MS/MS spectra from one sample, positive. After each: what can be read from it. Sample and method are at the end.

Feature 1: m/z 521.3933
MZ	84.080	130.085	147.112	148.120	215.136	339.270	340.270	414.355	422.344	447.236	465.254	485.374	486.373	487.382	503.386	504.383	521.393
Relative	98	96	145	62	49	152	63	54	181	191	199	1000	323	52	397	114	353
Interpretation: [M+H]+ of C30H52N2O5; probably Lys-CDCA, CC(CCC(=O)NC(CCCCN)C(=O)O)C1CCC2C3C(O)CC4CC(O)CCC4(C)C3CCC12C or a near isomer. Likely class: Steroids and steroid derivatives. Estimated probability 0.72. RT = 4.9 min.
Assigned peaks: 521.393 precursor; 485.374 C30H49N2O3+ (2 H2O lost); 414.355 C24H48NO4+; 215.136 C10H19N2O3+; 147.112 C6H15N2O2+; 130.085 C6H12NO2+; 84.080 C5H10N+
Ranked candidates for C30H52N2O5 [M+H]+: Lys-CDCA, CC(CCC(=O)NC(CCCCN)C(=O)O)C1CCC2C3C(O)CC4CC(O)CCC4(C)C3CCC12C 6%; Lys-DCA, CC(CCC(=O)NC(CCCCN)C(=O)O)C1CCC2C3CCC4CC(O)CCC4(C)C3CC(O)C12C 4%; something else 90%

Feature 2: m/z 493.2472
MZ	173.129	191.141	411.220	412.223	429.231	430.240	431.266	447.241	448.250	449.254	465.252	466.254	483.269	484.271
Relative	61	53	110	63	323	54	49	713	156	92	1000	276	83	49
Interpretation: Mass differences fit CO to 465.252, CH2O2 to 447.241, CH2O2 + H2O to 429.231. Formula: undetermined. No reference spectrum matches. RT = 4.9 min

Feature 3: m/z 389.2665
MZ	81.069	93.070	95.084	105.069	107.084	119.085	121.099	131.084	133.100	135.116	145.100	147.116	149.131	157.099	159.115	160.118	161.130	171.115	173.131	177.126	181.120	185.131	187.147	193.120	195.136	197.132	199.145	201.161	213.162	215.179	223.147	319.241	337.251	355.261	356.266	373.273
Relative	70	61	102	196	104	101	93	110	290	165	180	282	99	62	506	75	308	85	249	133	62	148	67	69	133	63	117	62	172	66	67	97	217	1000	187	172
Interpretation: Composition C24H37O4+; not identified further. Likely class: Steroids and steroid derivatives. Estimated probability 0.99. RT = 5.0 min.
Assigned peaks: 215.179 C16H23+; 213.162 C16H21+; 201.161 C15H21+; 199.145 C15H19+; 197.132 C15H17+; 195.136 C12H19O2+; 193.120 C12H17O2+; 187.147 C14H19+; 185.131 C14H17+; 181.120 C11H17O2+; 177.126 C12H17O+; 173.131 C13H17+; 171.115 C13H15+; 161.130 C12H17+; 159.115 C12H15+; 157.099 C12H13+; 149.131 C11H17+; 147.116 C11H15+; 145.100 C11H13+; 135.116 C10H15+; 133.100 C10H13+; 131.084 C10H11+; 121.099 C9H13+; 119.085 C9H11+; 107.084 C8H11+; 105.069 C8H9+; 95.084 C7H11+; 93.070 C7H9+; 81.069 C6H9+

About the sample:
Source: Mus musculus
Acquired on: maXis
Sample metadata: method: C18 UHPLC maXis positive; extract: 50% methanol; genotype: ChAT-Cre; time: post-injection day 10; treatment: control (no stimulation); latitude and longitude as deposited: 34.15 N, 118.14 W; material: cecal content
Study: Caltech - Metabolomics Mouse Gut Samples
